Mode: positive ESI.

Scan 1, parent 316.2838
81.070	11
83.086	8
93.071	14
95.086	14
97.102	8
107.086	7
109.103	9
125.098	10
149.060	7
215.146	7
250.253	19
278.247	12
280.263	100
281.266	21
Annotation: Likely formula C18H37NO3 ([M+H]+, ion C18H38NO3+). (p = 0.74). Retention time: 269 s.
Peaks: m/z 81.070 C6H9+ | m/z 83.086 C6H11+ | m/z 95.086 C7H11+ | m/z 97.102 C7H13+ | m/z 107.086 C8H11+ | m/z 250.253 C17H32N+ (CH6O3 lost) | m/z 280.263 C18H34NO+ (2 H2O lost)

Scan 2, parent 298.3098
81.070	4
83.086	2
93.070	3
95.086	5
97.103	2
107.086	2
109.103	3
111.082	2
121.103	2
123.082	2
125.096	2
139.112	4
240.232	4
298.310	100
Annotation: Ion formula probably C19H40NO+. A better scan would help confirm this. Retention time: 268 s.

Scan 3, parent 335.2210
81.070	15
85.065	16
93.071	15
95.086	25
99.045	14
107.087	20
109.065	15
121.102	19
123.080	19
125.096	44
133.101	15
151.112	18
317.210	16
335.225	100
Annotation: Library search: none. No formula scored well. Mass differences fit H2O to 317.210. Fragments with one fitting formula: 151.112 C10H15O+, 133.101 C10H13+, 125.096 C8H13O+, 123.080 C8H11O+, 121.102 C9H13+, 109.065 C7H9O+, 95.086 C7H11+, 85.065 C5H9O+, 81.070 C6H9+. Retention time: 267 s.

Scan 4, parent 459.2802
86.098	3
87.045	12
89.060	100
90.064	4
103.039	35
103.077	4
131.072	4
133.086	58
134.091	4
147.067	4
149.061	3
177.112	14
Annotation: [M+H]+ of C20H42O11, probably decaethylene glycol, OCCOCCOCCOCCOCCOCCOCCOCCOCCOCCO. Likely class: Organooxygen compounds. (p = 0.79). Retention time: 134 s.
Possible structures for C20H42O11 [M+H]+ (probability): 79% decaethylene glycol, OCCOCCOCCOCCOCCOCCOCCOCCOCCOCCO | 21% other
Peaks: m/z 87.045 C4H7O2+ | m/z 89.060 C4H9O2+ (piece *CCOCCO) | m/z 103.039 C4H7O3+ | m/z 133.086 C6H13O3+ (piece *CCOCCOCCO) | m/z 177.112 C8H17O4+ (piece *CCOCCOCCOCCO)

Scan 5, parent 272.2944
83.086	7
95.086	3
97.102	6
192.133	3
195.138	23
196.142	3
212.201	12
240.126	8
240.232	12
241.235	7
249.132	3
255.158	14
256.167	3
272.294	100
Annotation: Ion formula probably C17H38NO+. This spectrum alone may not be enough to confirm it. Retention time: 255 s.

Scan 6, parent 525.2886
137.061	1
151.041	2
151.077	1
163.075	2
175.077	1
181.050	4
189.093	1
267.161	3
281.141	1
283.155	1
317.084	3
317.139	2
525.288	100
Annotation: Composition C22H46NaO12+; not identified further. This ion alone may not settle the call. Retention time: 133 s.

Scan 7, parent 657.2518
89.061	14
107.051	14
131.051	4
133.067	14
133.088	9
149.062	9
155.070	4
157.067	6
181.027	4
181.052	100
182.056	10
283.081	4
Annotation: Composition C34H41O13+; not identified further. A better scan would help confirm this. Much of the strong signal is not assigned to this ion. Retention time: 205 s.

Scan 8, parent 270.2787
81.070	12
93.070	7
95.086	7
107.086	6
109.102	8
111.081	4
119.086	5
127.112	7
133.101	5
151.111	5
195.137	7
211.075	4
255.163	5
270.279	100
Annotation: Ion formula probably C17H36NO+. Retention time: 251 s.

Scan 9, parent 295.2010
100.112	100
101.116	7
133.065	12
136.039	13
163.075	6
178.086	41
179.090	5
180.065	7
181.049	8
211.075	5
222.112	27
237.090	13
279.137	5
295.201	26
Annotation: Tentatively Proparacaine, CCCOc1ccc(C(=O)OCCN(CC)CC)cc1N (C16H26N2O3, [M+H]+). Likely class: Benzene and substituted derivatives. (p = 0.58). Retention time: 154 s.
Possible structures for C16H26N2O3 [M+H]+ (probability): 58% Proparacaine, CCCOc1ccc(C(=O)OCCN(CC)CC)cc1N | 29% Propoxycaine, CCCOc1cc(N)ccc1C(=O)OCCN(CC)CC | 4% 2-(diethylamino)ethyl 4-amino-3-propoxybenzoate, CCCOc1cc(C(=O)OCCN(CC)CC)ccc1N | 9% other
Peaks: m/z 100.112 C6H14N+ (C10H13NO3 lost) | m/z 133.065 C9H9O+ (C7H18N2O2 lost) | m/z 136.039 C7H6NO2+ (C9H21NO lost) | m/z 163.075 C10H11O2+ (C6H16N2O lost) | m/z 178.086 C10H12NO2+ (C6H15NO lost) | m/z 180.065 C9H10NO3+ (C7H17N lost) | m/z 222.112 C12H16NO3+ (C4H11N lost) | m/z 295.201 C16H27N2O3+ (precursor)

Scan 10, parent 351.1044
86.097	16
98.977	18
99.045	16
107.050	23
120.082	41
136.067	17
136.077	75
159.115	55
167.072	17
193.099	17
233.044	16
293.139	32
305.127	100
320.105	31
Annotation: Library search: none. No formula scored well. Fragments with one fitting formula: 107.050 C7H7O+. Retention time: 124 s.

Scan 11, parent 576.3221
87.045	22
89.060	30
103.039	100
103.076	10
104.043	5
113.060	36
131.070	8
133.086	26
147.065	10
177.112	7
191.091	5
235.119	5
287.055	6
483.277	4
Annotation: Ion formula probably C24H50NO14+. This spectrum alone may not be enough to confirm it. (p = 0.57). Retention time: 159 s.
Possible structures for C24H46O14 [M+NH4]+ (probability): 13% O=C(O)CCOCCOCCOCCOCCOCCOCCOCCOCCOCCOCCC(=O)O | 12% COC(=O)COCCOCCOCCOCCOCCOCCOCCOCCOCCOCC(=O)OC | 75% other
Peaks: m/z 87.045 C4H7O2+ | m/z 89.060 C4H9O2+ | m/z 103.039 C4H7O3+ | m/z 103.076 C5H11O2+ | m/z 113.060 C6H9O2+ | m/z 131.070 C6H11O3+ | m/z 133.086 C6H13O3+ | m/z 147.065 C6H11O4+ | m/z 177.112 C8H17O4+ | m/z 191.091 C8H15O5+ | m/z 235.119 C10H19O6+ | m/z 287.055 C15H11O6+

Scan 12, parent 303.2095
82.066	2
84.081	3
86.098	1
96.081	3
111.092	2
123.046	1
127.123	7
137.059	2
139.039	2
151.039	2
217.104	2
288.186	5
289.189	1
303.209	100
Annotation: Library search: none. Tentative formulas, best first: C15H31N2O2S+, score 0.13. Fragments with one fitting formula: 127.123 C7H15N2+, 111.092 C6H11N2+, 96.081 C6H10N+, 84.081 C5H10N+, 82.066 C5H8N+. Retention time: 116 s.

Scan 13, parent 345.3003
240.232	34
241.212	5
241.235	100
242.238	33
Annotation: Ion formula probably C19H39N2O3+. The selected precursor is its M+2 isotope peak. Retention time: 258 s.

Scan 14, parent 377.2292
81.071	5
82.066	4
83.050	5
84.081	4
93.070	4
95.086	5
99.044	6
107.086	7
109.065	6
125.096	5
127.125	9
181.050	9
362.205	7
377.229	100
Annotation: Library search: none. No formula scored well. Fragments with one fitting formula: 125.096 C8H13O+, 109.065 C7H9O+, 107.086 C8H11+, 99.044 C5H7O2+, 95.086 C7H11+, 93.070 C7H9+, 84.081 C5H10N+, 83.050 C5H7O+, 82.066 C5H8N+. Retention time: 194 s.

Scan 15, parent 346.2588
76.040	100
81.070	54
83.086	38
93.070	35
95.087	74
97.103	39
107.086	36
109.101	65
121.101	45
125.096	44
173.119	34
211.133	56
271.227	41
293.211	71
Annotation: Likely formula C18H35NO5 ([M+H]+, ion C18H36NO5+). Retention time: 245 s.

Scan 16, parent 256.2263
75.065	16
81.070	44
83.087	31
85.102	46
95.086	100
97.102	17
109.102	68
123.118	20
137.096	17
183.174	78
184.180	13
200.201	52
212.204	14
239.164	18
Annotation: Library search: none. Tentative formulas, best first: C15H30NO2+, score 0.61. If right, neutral C15H29NO2, [M+H]+. If C15H30NO2+: fragment formulas: 200.201 C12H26NO+, 183.174 C12H23O+, 137.096 C9H13O+, 109.102 C8H13+, 97.102 C7H13+, 95.086 C7H11+, 85.102 C6H13+, 81.070 C6H9+. Retention time: 266 s.

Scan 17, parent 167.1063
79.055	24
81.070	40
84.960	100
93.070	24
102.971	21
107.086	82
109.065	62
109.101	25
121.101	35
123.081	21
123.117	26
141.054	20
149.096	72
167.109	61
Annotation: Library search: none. No formula scored well. Mass differences fit H2O to 149.096, CO2 to 123.117, CH2O2 to 121.101, C2H4O2 to 107.086. Fragments with one fitting formula: 123.117 C9H15+, 123.081 C8H11O+, 121.101 C9H13+, 109.101 C8H13+, 109.065 C7H9O+, 107.086 C8H11+, 93.070 C7H9+, 81.070 C6H9+, 79.055 C6H7+. Retention time: 136 s.

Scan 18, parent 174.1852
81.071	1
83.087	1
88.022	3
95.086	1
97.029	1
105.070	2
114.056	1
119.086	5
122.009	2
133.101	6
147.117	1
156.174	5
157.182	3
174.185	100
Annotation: Ion formula probably C10H24NO+. Retention time: 195 s.

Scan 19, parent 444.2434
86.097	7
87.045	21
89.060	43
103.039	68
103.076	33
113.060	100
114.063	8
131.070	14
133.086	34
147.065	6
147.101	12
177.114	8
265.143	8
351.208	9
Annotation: Ion formula probably C18H38NO11+. (p = 0.63). Retention time: 146 s.
Peaks: m/z 87.045 C4H7O2+ | m/z 89.060 C4H9O2+ | m/z 103.039 C4H7O3+ | m/z 103.076 C5H11O2+ | m/z 113.060 C6H9O2+ | m/z 131.070 C6H11O3+ | m/z 133.086 C6H13O3+ | m/z 147.065 C6H11O4+ | m/z 147.101 C7H15O3+ | m/z 265.143 C15H21O4+ (C3H17NO7 lost)

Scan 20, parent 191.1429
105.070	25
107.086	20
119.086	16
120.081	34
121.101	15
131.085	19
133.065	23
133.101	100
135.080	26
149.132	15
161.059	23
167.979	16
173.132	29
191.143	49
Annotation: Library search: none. No formula scored well. Mass differences fit H2O to 173.132, C2H2O to 149.132, C4H8 to 135.080. Fragments with one fitting formula: 173.132 C13H17+, 149.132 C11H17+, 133.101 C10H13+, 131.085 C10H11+, 121.101 C9H13+, 120.081 C8H10N+, 119.086 C9H11+, 107.086 C8H11+, 105.070 C8H9+. Retention time: 152 s.

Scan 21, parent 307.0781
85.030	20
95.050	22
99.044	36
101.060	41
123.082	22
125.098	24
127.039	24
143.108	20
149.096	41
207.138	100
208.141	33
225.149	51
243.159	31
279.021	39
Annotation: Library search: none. No formula scored well. Fragments with one fitting formula: 127.039 C6H7O3+, 101.060 C5H9O2+, 99.044 C5H7O2+. Retention time: 122 s.

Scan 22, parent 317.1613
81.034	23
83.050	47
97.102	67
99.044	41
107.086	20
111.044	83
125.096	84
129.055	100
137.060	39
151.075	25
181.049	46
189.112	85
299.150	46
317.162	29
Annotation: Ion formula probably C16H21N4O3+. This spectrum alone may not be enough to confirm it. (p = 0.66). Retention time: 157 s.
Peaks: m/z 81.034 C5H5O+ | m/z 83.050 C5H7O+ | m/z 97.102 C7H13+ | m/z 99.044 C5H7O2+ | m/z 107.086 C8H11+ | m/z 111.044 C6H7O2+ | m/z 125.096 C8H13O+ (C8H8N4O2 lost) | m/z 129.055 C6H9O3+ (C10H12N4 lost) | m/z 137.060 C8H9O2+ (C8H12N4O lost) | m/z 151.075 C9H11O2+ (C7H10N4O lost) | m/z 181.049 C7H7N3O3+• | m/z 299.150 C16H19N4O2+ (H2O lost) | m/z 317.162 C16H21N4O3+ (precursor)

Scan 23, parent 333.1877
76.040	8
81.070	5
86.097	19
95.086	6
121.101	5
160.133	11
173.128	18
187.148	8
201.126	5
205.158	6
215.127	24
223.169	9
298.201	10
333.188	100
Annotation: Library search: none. No formula scored well. Fragments with one fitting formula: 121.101 C9H13+, 95.086 C7H11+, 86.097 C5H12N+, 81.070 C6H9+, 76.040 C2H6NO2+. Retention time: 137 s.

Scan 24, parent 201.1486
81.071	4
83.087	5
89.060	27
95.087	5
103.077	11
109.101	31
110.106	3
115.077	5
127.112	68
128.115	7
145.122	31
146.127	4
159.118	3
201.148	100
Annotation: Composition C11H21O3+; not identified further. A better scan would help confirm this. (p = 0.98). Retention time: 235 s.
Peaks: m/z 109.101 C8H13+ (C3H8O3 lost) | m/z 127.112 C8H15O+ (C3H6O2 lost) | m/z 145.122 C8H17O2+ (C3H4O lost) | m/z 201.148 C11H21O3+ (precursor)

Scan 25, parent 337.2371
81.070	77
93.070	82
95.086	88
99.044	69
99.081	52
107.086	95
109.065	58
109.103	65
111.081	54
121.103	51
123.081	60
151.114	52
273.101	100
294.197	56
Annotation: Composition C20H33O4+; not identified further. Retention time: 242 s.

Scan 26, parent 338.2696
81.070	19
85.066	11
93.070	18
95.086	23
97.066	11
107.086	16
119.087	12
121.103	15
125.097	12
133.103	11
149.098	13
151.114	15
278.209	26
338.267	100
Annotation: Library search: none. No formula scored well. Fragments with one fitting formula: 107.086 C8H11+, 95.086 C7H11+, 93.070 C7H9+, 81.070 C6H9+. Retention time: 274 s.

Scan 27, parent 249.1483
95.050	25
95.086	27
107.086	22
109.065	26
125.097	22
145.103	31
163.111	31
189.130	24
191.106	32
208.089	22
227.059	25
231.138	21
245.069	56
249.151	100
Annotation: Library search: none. No formula scored well. Mass differences fit H2O to 231.138. Fragments with one fitting formula: 125.097 C8H13O+, 109.065 C7H9O+, 107.086 C8H11+, 95.086 C7H11+, 95.050 C6H7O+. Retention time: 169 s.

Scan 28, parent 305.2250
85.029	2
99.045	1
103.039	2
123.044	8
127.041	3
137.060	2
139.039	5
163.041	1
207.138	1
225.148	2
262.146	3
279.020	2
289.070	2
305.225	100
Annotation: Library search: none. No formula scored well. Fragments with one fitting formula: 103.039 C4H7O3+, 85.029 C4H5O2+. Retention time: 108 s.

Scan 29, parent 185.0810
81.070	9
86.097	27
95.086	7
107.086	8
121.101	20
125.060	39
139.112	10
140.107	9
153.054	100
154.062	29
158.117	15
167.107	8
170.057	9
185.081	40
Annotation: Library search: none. No formula scored well. Mass differences fit CH4O to 153.054, C2H4O2 to 125.060. Fragments with one fitting formula: 125.060 C7H9O2+, 107.086 C8H11+, 95.086 C7H11+, 81.070 C6H9+. Retention time: 134 s.

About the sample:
Listed for the study as a whole: Homo sapiens, environmental samples
Mass spectrometer: Orbitrap (Q-Exactive)
Preparation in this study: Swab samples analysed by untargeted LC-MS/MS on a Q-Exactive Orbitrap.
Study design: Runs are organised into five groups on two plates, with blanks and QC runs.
Material: swab
Repository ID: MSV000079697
